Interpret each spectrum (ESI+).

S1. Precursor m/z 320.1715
60.0561 6
70.0654 19 C4H8N+
72.0810 13 C4H10N+
84.0809 20 C5H10N+
86.0965 21 C5H12N+
98.0601 10 C5H8NO+
110.0714 7 C5H8N3+
129.1024 11 C6H13N2O+ (C9H9N3O2 lost)
136.0760 7 C8H10NO+ (C7H12N4O2 lost)
233.1284 24 C13H17N2O2+ (C2H5N3O lost)
261.1233 90 C14H17N2O3+ (CH5N3 lost)
262.1268 15
303.1451 14 C15H19N4O3+ (NH3 lost)
320.1717 100 C15H22N5O3+ (precursor)
Which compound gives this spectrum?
[M+H]+ of C15H21N5O3; probably N=C(N)NCCCC1NC(=O)C(Cc2ccc(O)cc2)NC1=O or a near isomer. (p = 0.71). Eluted at 0.4 min.
Candidates for C15H21N5O3 [M+H]+, with the chance of each: N=C(N)NCCCC1NC(=O)C(Cc2ccc(O)cc2)NC1=O, p=0.71; not listed, p=0.29

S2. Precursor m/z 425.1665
70.0654 8 C4H8N+
84.0809 10 C5H10N+
110.0714 5 C5H8N3+
129.1025 10 C6H13N2O+
136.0760 100 C8H10NO+
137.0794 8
147.0443 5 C9H7O2+
148.0606 6 C5H10NO4+
228.0503 6 C9H10NO6+ (C9H15N3O2 lost)
233.0921 12 C12H13N2O3+ (C6H12N2O5 lost)
245.0770 6 C9H13N2O6+ (C9H12N2O2 lost)
261.0869 5 C13H13N2O4+ (C5H12N2O4 lost)
262.1032 8 C9H16N3O6+ (C9H9NO2 lost)
278.1134 13 C13H16N3O4+ (C5H9NO4 lost)
Annotation?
Tentatively Tyr-Asn-Glu, NC(=O)CC(NC(=O)C(N)Cc1ccc(O)cc1)C(=O)NC(CCC(=O)O)C(=O)O or a related isomer (C18H24N4O8, [M+H]+). (p = 0.59). Eluted at 0.4 min.
Candidates for C18H24N4O8 [M+H]+, with the chance of each: Tyr-Asn-Glu, NC(=O)CC(NC(=O)C(N)Cc1ccc(O)cc1)C(=O)NC(CCC(=O)O)C(=O)O, p=0.59; not listed, p=0.41

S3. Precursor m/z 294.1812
84.0809 100 C5H10N+
85.0842 6
86.0965 5 C5H12N+
101.1074 5 C5H13N2+ (C10H11NO3 lost)
129.1024 29 C6H13N2O+ (C9H11NO2 lost)
147.1130 8 C6H15N2O2+ (C9H9NO lost)
277.1547 7 C15H21N2O3+ (NH3 lost)
294.1812 13 C15H24N3O3+ (precursor)
Identity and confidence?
Tentatively Lysylphenylalanine, NCCCCC(N)C(=O)NC(Cc1ccccc1)C(=O)O or a related isomer (C15H23N3O3, [M+H]+). (p = 0.58). Eluted at 0.4 min.
Candidates for C15H23N3O3 [M+H]+, with the chance of each: Lysylphenylalanine, NCCCCC(N)C(=O)NC(Cc1ccccc1)C(=O)O, p=0.58; phenylalanyllysine, NCCCCC(NC(=O)C(N)Cc1ccccc1)C(=O)O, p=0.06; not listed, p=0.36

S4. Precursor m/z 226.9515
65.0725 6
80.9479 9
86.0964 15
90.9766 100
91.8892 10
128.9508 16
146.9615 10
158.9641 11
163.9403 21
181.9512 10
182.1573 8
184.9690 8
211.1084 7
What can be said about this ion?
Reads as inorganic or metal-containing ion. (p = 0.80). Eluted at 0.2 min.

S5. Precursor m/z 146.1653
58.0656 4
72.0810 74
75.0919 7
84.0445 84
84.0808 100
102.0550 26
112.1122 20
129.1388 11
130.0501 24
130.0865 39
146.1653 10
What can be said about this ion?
The ion is C7H20N3+. Much of the strong signal is not assigned to this ion. Eluted at 0.2 min.

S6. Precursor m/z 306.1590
60.0561 24
70.0655 100 C4H8N+
72.0811 8 C4H10N+
84.0809 28 C5H10N+
86.0965 9 C5H12N+
104.0529 7 C4H10NS+
110.0714 10 C5H8N3+ (C6H16N2O3S lost)
112.0871 15 C5H10N3+ (C6H14N2O3S lost)
129.1025 17 C6H13N2O+ (C5H11N3O2S lost)
158.0925 8 C6H12N3O2+ (C5H12N2OS lost)
175.1192 42 C6H15N4O2+ (C5H9NOS lost)
247.1111 8 C10H19N2O3S+ (CH5N3 lost)
289.1329 19 C11H21N4O3S+ (NH3 lost)
306.1595 91 C11H24N5O3S+ (precursor)
Best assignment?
Ion C11H24N5O3S+, likely [M+H]+ of C11H23N5O3S; structure open. (p = 0.73). Eluted at 0.3 min.
Candidates for C11H23N5O3S [M+H]+, with the chance of each: Arginylmethionine, CSCCC(NC(=O)C(N)CCCNC(=N)N)C(=O)O, p=0.41; methionylarginine, CSCCC(N)C(=O)NC(CCCNC(=N)N)C(=O)O, p=0.05; not listed, p=0.54

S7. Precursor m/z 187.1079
60.0448 10 C2H6NO+ (C6H9NO2 lost)
69.0702 9 C5H9+ (C3H6N2O3 lost)
70.0655 74 C4H8N+ (C4H7NO3 lost)
72.0811 27 C4H10N+ (C4H5NO3 lost)
84.0445 18 C4H6NO+ (C4H9NO2 lost)
84.0809 100 C5H10N+ (C3H5NO3 lost)
86.0965 62 C5H12N+ (C3H3NO3 lost)
116.0708 77 C5H10NO2+ (C3H5NO lost)
126.0916 65 C7H12NO+ (CH3NO2 lost)
128.0709 14 C6H10NO2+ (C2H5NO lost)
129.1025 35 C6H13N2O+ (C2H2O2 lost)
130.0866 14 C6H12NO2+ (C2H3NO lost)
147.1131 10
187.1080 8 C8H15N2O3+ (precursor)
What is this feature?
Tentatively Alanyl-proline, CC(N)C(=O)N1CCCC1C(=O)O or a related isomer (C8H14N2O3, [M+H]+). (p = 0.70). Eluted at 0.3 min.
Candidates for C8H14N2O3 [M+H]+, with the chance of each: Alanyl-proline, CC(N)C(=O)N1CCCC1C(=O)O, p=0.70; not listed, p=0.30

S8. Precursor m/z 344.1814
70.0654 100 C4H8N+
72.0811 20 C4H10N+
84.0809 13 C5H10N+
86.0965 30 C5H12N+
116.0708 7 C5H10NO2+
127.0869 7 C6H11N2O+
129.1025 20 C6H13N2O+
183.1131 8 C9H15N2O2+ (C6H11NO4 lost)
185.1652 9 C10H21N2O+ (C5H5NO5 lost)
197.0925 10 C9H13N2O3+ (C6H13NO3 lost)
199.1082 24 C9H15N2O3+ (C6H11NO3 lost)
227.1027 20 C10H15N2O4+ (C5H11NO2 lost)
229.1184 12 C10H17N2O4+ (C5H9NO2 lost)
344.1816 8 C15H26N3O6+ (precursor)
What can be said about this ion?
[M+H]+ of C15H25N3O6; probably Pro-Glu-Val, CC(C)C(NC(=O)C(CCC(=O)O)NC(=O)C1CCCN1)C(=O)O or a near isomer. (p = 0.72). Eluted at 0.7 min.
Candidates for C15H25N3O6 [M+H]+, with the chance of each: Pro-Glu-Val, CC(C)C(NC(=O)C(CCC(=O)O)NC(=O)C1CCCN1)C(=O)O, p=0.72; not listed, p=0.28

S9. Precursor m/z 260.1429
70.0654 14 C4H8N+ (C7H14N2O2S lost)
72.0810 6 C4H10N+ (C7H12N2O2S lost)
84.0445 7 C4H6NO+ (C7H16N2OS lost)
84.0809 100 C5H10N+ (C6H12N2O2S lost)
86.0965 34 C5H12N+ (C6H10N2O2S lost)
110.0714 8 C5H8N3+ (C6H14O2S lost)
120.0810 13 C8H10N+ (C3H12N2O2S lost)
129.1024 34 C6H13N2O+ (C5H9NOS lost)
139.0869 7 C7H11N2O+ (C4H11NOS lost)
147.1130 12 C6H15N2O2+ (C5H7NS lost)
195.1132 46 C10H15N2O2+ (CH7NS lost)
243.1161 44 C11H19N2O2S+ (NH3 lost)
243.1703 10
260.1427 34 C11H22N3O2S+ (precursor)
What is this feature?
Ion C11H22N3O2S+, likely [M+H]+ of C11H21N3O2S; structure open. (p = 0.76). Eluted at 0.4 min.
Candidates for C11H21N3O2S [M+H]+, with the chance of each: CSCCC1NC(=O)C(CCCCN)NC1=O (in silico), p=0.10; not listed, p=0.90

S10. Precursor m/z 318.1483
70.0654 100 C4H8N+
71.0687 6
72.0810 15 C4H10N+
84.0809 24 C5H10N+
86.0965 60 C5H12N+
110.0715 9 C5H8N3+
120.0811 7 C8H10N+ (C5H14N2O4S lost)
129.1025 20 C6H13N2O+ (C7H11NO3S lost)
136.0761 5 C8H10NO+ (C5H14N2O3S lost)
141.1025 29 C7H13N2O+ (C6H11NO3S lost)
150.0584 5 C5H12NO2S+ (C8H12N2O2 lost)
169.0972 24 C8H13N2O2+ (C5H11NO2S lost)
201.1238 20 C9H17N2O3+ (C4H7NOS lost)
318.1483 5 C13H24N3O4S+ (precursor)
Best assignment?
Tentatively Pro-Ala-Met, CSCCC(NC(=O)C(C)NC(=O)C1CCCN1)C(=O)O or a related isomer (C13H23N3O4S, [M+H]+). (p = 0.53). Eluted at 0.6 min.
Candidates for C13H23N3O4S [M+H]+, with the chance of each: Pro-Ala-Met, CSCCC(NC(=O)C(C)NC(=O)C1CCCN1)C(=O)O, p=0.53; not listed, p=0.47

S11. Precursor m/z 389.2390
70.0654 18 C4H8N+
72.0810 21 C4H10N+
84.0445 12 C4H6NO+
84.0809 86 C5H10N+
86.0965 25 C5H12N+
129.1024 100 C6H13N2O+
130.0502 9 C5H8NO3+
130.1059 8
147.0766 8 C5H11N2O3+
149.0234 15 C8H5O3+
171.1493 7 C9H19N2O+
240.1343 12 C11H18N3O3+ (C6H15NO3 lost)
243.1341 7 C11H19N2O4+ (C6H14N2O2 lost)
389.2366 14 C17H33N4O6+ (precursor)
Which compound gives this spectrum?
Ion C17H33N4O6+, likely [M+H]+ of C17H32N4O6; structure open. (p = 0.99). Eluted at 0.4 min.
Candidates for C17H32N4O6 [M+H]+, with the chance of each: Lys-Glu-Ile, CCC(C)C(NC(=O)C(CCC(=O)O)NC(=O)C(N)CCCCN)C(=O)O, p=0.08; Lys-Glu-Leu, CC(C)CC(NC(=O)C(CCC(=O)O)NC(=O)C(N)CCCCN)C(=O)O, p=0.08; not listed, p=0.84

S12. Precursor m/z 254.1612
167.1180 7 C9H15N2O+ (C2H5N3O lost)
194.1292 14 C10H16N3O+ (CH4N2O lost)
195.1132 91 C10H15N2O2+ (CH5N3 lost)
196.1167 10
197.1288 6 C10H17N2O2+ (CH3N3 lost)
237.1345 6 C11H17N4O2+ (NH3 lost)
254.1610 100 C11H20N5O2+ (precursor)
Which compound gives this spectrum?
Tentatively Verpacamide A, NC(N)=NCCCC1NC(=O)C2CCCN2C1=O or a related isomer (C11H19N5O2, [M+H]+). (p = 0.59). Eluted at 0.4 min.
Candidates for C11H19N5O2 [M+H]+, with the chance of each: Verpacamide A, NC(N)=NCCCC1NC(=O)C2CCCN2C1=O, p=0.59; not listed, p=0.41

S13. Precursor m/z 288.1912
70.0654 26 C4H8N+
72.0810 36 C4H10N+
84.0445 4 C4H6NO+
84.0809 11 C5H10N+
86.0965 100 C5H12N+
110.0714 6 C5H8N3+ (C8H18O4 lost)
129.1025 11 C6H13N2O+ (C7H13NO3 lost)
143.1181 6 C7H15N2O+ (C6H11NO3 lost)
173.1287 5 C8H17N2O2+ (C5H9NO2 lost)
175.1080 7 C7H15N2O3+ (C6H11NO lost)
175.1193 7
177.0873 5 C6H13N2O4+ (C7H13N lost)
185.1652 39 C10H21N2O+ (C3H5NO3 lost)
213.1599 11 C11H21N2O2+ (C2H5NO2 lost)
What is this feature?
Tentatively Ile-Val-Gly, CCC(C)C(N)C(=O)NC(C(=O)NCC(=O)O)C(C)C or a related isomer (C13H25N3O4, [M+H]+). (p = 0.50). Eluted at 0.5 min.
Candidates for C13H25N3O4 [M+H]+, with the chance of each: Ile-Val-Gly, CCC(C)C(N)C(=O)NC(C(=O)NCC(=O)O)C(C)C, p=0.43; Val-Ile-Gly, CCC(C)C(NC(=O)C(N)C(C)C)C(=O)NCC(=O)O, p=0.04; not listed, p=0.53

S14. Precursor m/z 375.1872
70.0654 13 C4H8N+
72.0811 8 C4H10N+
84.0809 18 C5H10N+
86.0965 100 C5H12N+
129.1025 26 C6H13N2O+
130.0502 7 C5H8NO3+
134.0451 7 C4H8NO4+
148.0606 7 C5H10NO4+
183.1131 7 C9H15N2O2+ (C6H12N2O5 lost)
215.1391 10 C10H19N2O3+ (C5H8N2O4 lost)
228.1344 7 C10H18N3O3+ (C5H9NO4 lost)
245.0768 10 C9H13N2O6+ (C6H14N2O lost)
262.1034 7 C9H16N3O6+ (C6H11NO lost)
263.0874 8 C9H15N2O7+ (C6H12N2 lost)
Annotation?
Tentatively Ile-Glu-Asn, CCC(C)C(N)C(=O)NC(CCC(=O)O)C(=O)NC(CC(N)=O)C(=O)O or a related isomer (C15H26N4O7, [M+H]+). (p = 0.51). Eluted at 0.4 min.

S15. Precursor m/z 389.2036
70.0654 13 C4H8N+
84.0445 13 C4H6NO+
84.0809 14 C5H10N+
86.0965 100 C5H12N+
129.1024 20 C6H13N2O+
130.0502 7 C5H8NO3+
131.1182 12 C6H15N2O+
148.0606 8 C5H10NO4+
215.1391 19 C10H19N2O3+ (C6H10N2O4 lost)
241.0819 7 C10H13N2O5+ (C6H16N2O2 lost)
242.1498 11 C11H20N3O3+ (C5H9NO4 lost)
243.1340 15 C11H19N2O4+ (C5H10N2O3 lost)
259.0925 14 C10H15N2O6+ (C6H14N2O lost)
276.1666 16
Best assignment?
Tentatively Leu-Gln-Glu, CC(C)CC(N)C(=O)NC(CCC(N)=O)C(=O)NC(CCC(=O)O)C(=O)O or a related isomer (C16H28N4O7, [M+H]+). (p = 0.51). Eluted at 0.5 min.
Candidates for C16H28N4O7 [M+H]+, with the chance of each: Ile-Gln-Glu, CCC(C)C(N)C(=O)NC(CCC(N)=O)C(=O)NC(CCC(=O)O)C(=O)O, p=0.06; Leu-Gln-Glu, CC(C)CC(N)C(=O)NC(CCC(N)=O)C(=O)NC(CCC(=O)O)C(=O)O, p=0.04; Ile-Glu-Gln, CCC(C)C(N)C(=O)NC(CCC(=O)O)C(=O)NC(CCC(N)=O)C(=O)O, p=0.03; not listed, p=0.87

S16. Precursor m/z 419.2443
70.0654 100 C4H8N+
72.0811 39 C4H10N+
84.0446 16 C4H6NO+
84.0809 40 C5H10N+
86.0965 79 C5H12N+
110.0714 23 C5H8N3+
112.0872 16 C5H10N3+
129.1024 63 C6H13N2O+
143.1182 16 C7H15N2O+
156.0764 19 C6H10N3O2+
157.1084 18 C6H13N4O+
225.1709 26 C11H21N4O+ (C6H14N2O3S lost)
271.1761 12 C12H23N4O3+ (C5H12N2OS lost)
419.2437 49 C17H35N6O4S+ (precursor)
Which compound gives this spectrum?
Tentative composition C17H35N6O4S+. (p = 0.67). Eluted at 0.7 min.

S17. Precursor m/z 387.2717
60.0561 15
70.0655 67 C4H8N+
72.0811 17 C4H10N+
84.0809 9 C5H10N+
86.0965 33 C5H12N+
112.0871 18 C5H10N3+
129.1024 11 C6H13N2O+
157.1085 16 C6H13N4O+
169.1337 18 C9H17N2O+
211.1556 35 C10H19N4O+ (C7H16N2O3 lost)
257.1608 13 C11H21N4O3+ (C6H14N2O lost)
274.1874 27 C11H24N5O3+ (C6H11NO lost)
370.2447 9 C17H32N5O4+ (NH3 lost)
387.2715 100 C17H35N6O4+ (precursor)
What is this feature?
Ion C17H35N6O4+, likely [M+H]+ of C17H34N6O4; structure open. Likely class: Polypeptides. (p = 0.99). Eluted at 0.7 min.
Candidates for C17H34N6O4 [M+H]+, with the chance of each: Arg-Val-Ile, CCC(C)C(NC(=O)C(NC(=O)C(N)CCCN=C(N)N)C(C)C)C(=O)O, p=0.17; Arg-Val-Leu, CC(C)CC(NC(=O)C(NC(=O)C(N)CCCN=C(N)N)C(C)C)C(=O)O, p=0.09; not listed, p=0.74

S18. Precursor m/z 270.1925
60.0561 4
70.0655 6 C4H8N+
86.0965 4 C5H12N+ (C7H12N4O2 lost)
98.0601 5 C5H8NO+ (C7H16N4O lost)
183.1496 23 C10H19N2O+ (C2H5N3O lost)
211.1444 81 C11H19N2O2+ (CH5N3 lost)
212.1479 10
253.1660 14 C12H21N4O2+ (NH3 lost)
270.1925 100 C12H24N5O2+ (precursor)
Best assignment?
Tentatively cyclo(L-Leu-Arg), CC(C)CC1NC(=O)C(CCCNC(=N)N)NC1=O or a related isomer (C12H23N5O2, [M+H]+). Likely class: Carboxylic acids and derivatives. (p = 0.51). Eluted at 0.7 min.
Candidates for C12H23N5O2 [M+H]+, with the chance of each: cyclo(L-Leu-Arg), CC(C)CC1NC(=O)C(CCCNC(=N)N)NC1=O, p=0.36; CCC(C)C1NC(=O)C(CCCNC(=N)N)NC1=O (in silico), p=0.08; not listed, p=0.56

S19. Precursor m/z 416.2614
70.0654 100 C4H8N+
72.0810 29 C4H10N+
84.0445 18 C4H6NO+
84.0809 43 C5H10N+
86.0965 45 C5H12N+
110.0714 17 C5H8N3+
112.0870 18 C5H10N3+
129.1024 59 C6H13N2O+
157.1084 14 C6H13N4O+
169.1336 11 C9H17N2O+
213.1235 13 C10H17N2O3+
286.1510 11 C11H20N5O4+ (C6H14N2O lost)
303.1775 26 C11H23N6O4+ (C6H11NO lost)
416.2615 55 C17H34N7O5+ (precursor)
Best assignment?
Tentatively Ile-Gln-Arg, CCC(C)C(N)C(=O)NC(CCC(N)=O)C(=O)NC(CCCN=C(N)N)C(=O)O or a related isomer (C17H33N7O5, [M+H]+). (p = 0.51). Eluted at 0.4 min.

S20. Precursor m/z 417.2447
70.0654 91 C4H8N+
72.0811 43 C4H10N+
84.0445 15 C4H6NO+
84.0809 70 C5H10N+
86.0965 75 C5H12N+
110.0714 16 C5H8N3+
129.1025 100 C6H13N2O+
148.0607 11 C5H10NO4+
175.1192 18 C6H15N4O2+
187.1081 10 C8H15N2O3+
253.1658 13
288.0756 11
288.2030 20 C12H26N5O3+ (C5H7NO3 lost)
417.2448 41 C17H33N6O6+ (precursor)
What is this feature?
Tentatively Ile-Arg-Glu, CCC(C)C(N)C(=O)NC(CCCN=C(N)N)C(=O)NC(CCC(=O)O)C(=O)O or a related isomer (C17H32N6O6, [M+H]+). (p = 0.51). Eluted at 0.3 min.

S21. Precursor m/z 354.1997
70.0655 48 C4H8N+
72.0811 34 C4H10N+
84.0810 55 C5H10N+
86.0966 61 C5H12N+
110.0715 17 C5H8N3+
120.0811 22 C8H10N+
128.0321 41 C3H7NNaO3+
129.1025 48 C6H13N2O+
136.0761 11 C8H10NO+
142.0478 25 C4H9NNaO3+
164.0682 18 C7H11NNaO2+ (C8H18N2O3 lost)
224.0780 20
336.1895 13 C15H27N3NaO4+ (H2O lost)
354.2001 100 C15H29N3NaO5+ (precursor)
Annotation?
Ion C15H29N3NaO5+, likely [M+Na]+ of C15H29N3O5; structure open. This ion alone may not settle the call. (p = 0.79). Eluted at 0.7 min.

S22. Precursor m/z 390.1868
70.0654 7 C4H8N+
84.0445 14 C4H6NO+
84.0809 8 C5H10N+
86.0965 100 C5H12N+
87.0998 6
102.0550 13 C4H8NO2+
129.1024 9 C6H13N2O+
130.0502 9 C5H8NO3+
148.0606 12 C5H10NO4+
149.0234 12 C8H5O3+
215.1390 43 C10H19N2O3+ (C6H9NO5 lost)
241.0818 8 C10H13N2O5+ (C6H15NO3 lost)
243.1339 28 C11H19N2O4+ (C5H9NO4 lost)
259.0924 15 C10H15N2O6+ (C6H13NO2 lost)
What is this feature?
Tentatively Leu-Glu-Glu, CC(C)CC(N)C(=O)NC(CCC(=O)O)C(=O)NC(CCC(=O)O)C(=O)O or a related isomer (C16H27N3O8, [M+H]+). (p = 0.52). Eluted at 0.5 min.
Candidates for C16H27N3O8 [M+H]+, with the chance of each: Leu-Glu-Glu, CC(C)CC(N)C(=O)NC(CCC(=O)O)C(=O)NC(CCC(=O)O)C(=O)O, p=0.40; Ile-Glu-Glu, CCC(C)C(N)C(=O)NC(CCC(=O)O)C(=O)NC(CCC(=O)O)C(=O)O, p=0.06; not listed, p=0.54

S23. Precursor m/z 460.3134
70.0655 26 C4H8N+
72.0811 31 C4H10N+
74.0603 8 C3H8NO+
84.0445 10 C4H6NO+
84.0809 41 C5H10N+
86.0965 62 C5H12N+
129.1025 100 C6H13N2O+
130.1057 7
133.0612 10 C4H9N2O3+
157.1336 8 C8H17N2O+
230.1496 7 C10H20N3O3+
234.1086 12 C8H16N3O5+
260.1966 16 C12H26N3O3+
460.3126 8 C21H42N5O6+ (precursor)
Which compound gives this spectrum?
Ion C21H42N5O6+, likely [M+H]+ of C21H41N5O6; structure open. (p = 0.80). Eluted at 0.7 min.

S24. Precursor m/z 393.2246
60.0448 11 C2H6NO+
70.0654 100 C4H8N+
72.0811 50 C4H10N+
84.0445 11 C4H6NO+
84.0809 38 C5H10N+
86.0965 64 C5H12N+
110.0714 12 C5H8N3+
112.0871 16 C5H10N3+
120.0810 12 C8H10N+
129.1025 43 C6H13N2O+
149.0235 12 C8H5O3+
173.1287 49 C8H17N2O2+
246.1561 16 C9H20N5O3+ (C9H9NO lost)
393.2244 28 C18H29N6O4+ (precursor)
Best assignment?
Tentative composition C18H29N6O4+. (p = 0.58). Eluted at 0.6 min.
Candidates for C18H28N6O4 [M+H]+, with the chance of each: CC(NC(=O)C(Cc1ccccc1)NC(=O)C(N)CCCN=C(N)N)C(=O)O, p=0.21; Ala-Arg-Phe, CC(N)C(=O)NC(CCCN=C(N)N)C(=O)NC(Cc1ccccc1)C(=O)O, p=0.08; CNCC(=O)NC(CCCN=C(N)N)C(=O)NC(Cc1ccccc1)C(=O)O (in silico), p=0.05; Ala-Phe-Arg, CC(N)C(=O)NC(Cc1ccccc1)C(=O)NC(CCCN=C(N)N)C(=O)O, p=0.04; Arg-Ala-Phe, CC(NC(=O)C(N)CCCN=C(N)N)C(=O)NC(Cc1ccccc1)C(=O)O, p=0.04; not listed, p=0.58

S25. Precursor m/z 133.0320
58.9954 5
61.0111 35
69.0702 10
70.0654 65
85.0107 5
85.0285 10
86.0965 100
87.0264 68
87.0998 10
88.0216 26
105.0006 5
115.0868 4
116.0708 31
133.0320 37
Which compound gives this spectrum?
Precursor loses CH2O2 to 87.0264. By mass alone: 85.0285 C4H5O2+, 69.0702 C5H9+. No formula scored well. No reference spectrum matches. Eluted at 0.3 min.

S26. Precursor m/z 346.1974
70.0654 7 C4H8N+
72.0811 40 C4H10N+
84.0809 5 C5H10N+
86.0965 100 C5H12N+
87.0998 6
129.1025 7 C6H13N2O+
185.1652 61 C10H21N2O+ (C5H7NO5 lost)
186.1686 6
213.1600 18 C11H21N2O2+ (C4H7NO4 lost)
233.1132 6 C9H17N2O5+ (C6H11NO lost)
Best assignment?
Ion C15H28N3O6+, likely [M+H]+ of C15H27N3O6; structure open. (p = 0.98). Eluted at 0.5 min.
Candidates for C15H27N3O6 [M+H]+, with the chance of each: Val-Leu-Asp, CC(C)CC(NC(=O)C(N)C(C)C)C(=O)NC(CC(=O)O)C(=O)O, p=0.11; Val-Ile-Asp, CCC(C)C(NC(=O)C(N)C(C)C)C(=O)NC(CC(=O)O)C(=O)O, p=0.05; Leu-Val-Asp, CC(C)CC(N)C(=O)NC(C(=O)NC(CC(=O)O)C(=O)O)C(C)C, p=0.03; not listed, p=0.81

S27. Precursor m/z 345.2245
70.0654 30 C4H8N+
72.0811 21 C4H10N+
84.0809 56 C5H10N+
86.0965 23 C5H12N+
118.0864 67 C5H12NO2+
129.1025 100 C6H13N2O+
130.0866 10 C6H12NO2+
147.1130 15 C6H15N2O2+ (C8H14N4O2 lost)
152.0568 67 C5H6N5O+ (C9H23NO3 lost)
164.9302 14
173.1286 9 C8H17N2O2+ (C6H12N4O2 lost)
228.1455 36 C9H18N5O2+ (C5H11NO2 lost)
240.1341 9 C11H18N3O3+ (C3H11N3O lost)
345.2248 32 C14H29N6O4+ (precursor)
What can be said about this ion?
Ion C14H29N6O4+, likely [M+H]+ of C14H28N6O4; structure open. A better scan would help confirm this. (p = 0.83). Eluted at 0.3 min.

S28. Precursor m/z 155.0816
70.0654 19 C4H8N+ (C3H3NO2 lost)
71.0687 1
82.0652 6 C5H8N+ (C2H3NO2 lost)
98.0601 2 C5H8NO+ (C2H3NO lost)
99.0917 5 C5H11N2+ (C2O2 lost)
110.0602 1 C6H8NO+ (CH3NO lost)
110.0714 5
113.9638 1
115.0867 4
127.0868 17 C6H11N2O+ (CO lost)
128.0901 1
137.0712 2 C7H9N2O+ (H2O lost)
155.0816 100 C7H11N2O2+ (precursor)
Annotation?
[M+H]+ of C7H10N2O2; probably Cyclo-prolylglycine, O=C1NCC(=O)N2CCCC12 or a near isomer. Likely class: Carboxylic acids and derivatives. (p = 0.86). Eluted at 0.4 min.
Candidates for C7H10N2O2 [M+H]+, with the chance of each: Cyclo-prolylglycine, O=C1NCC(=O)N2CCCC12, p=0.86; not listed, p=0.14

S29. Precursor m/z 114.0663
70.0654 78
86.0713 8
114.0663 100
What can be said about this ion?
The ion is C4H8N3O+. Eluted at 0.2 min.

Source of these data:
Source: Bacteroides salanitronis
Mass spectrometer: Q Exactive
Preparation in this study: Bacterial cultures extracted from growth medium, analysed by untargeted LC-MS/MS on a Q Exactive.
Treatment: no bile acids (control)
Strain: G000190575 | Phocaeicola salanitronis DSM 18170
Time: 72 h
Material: bacterial culture
Study: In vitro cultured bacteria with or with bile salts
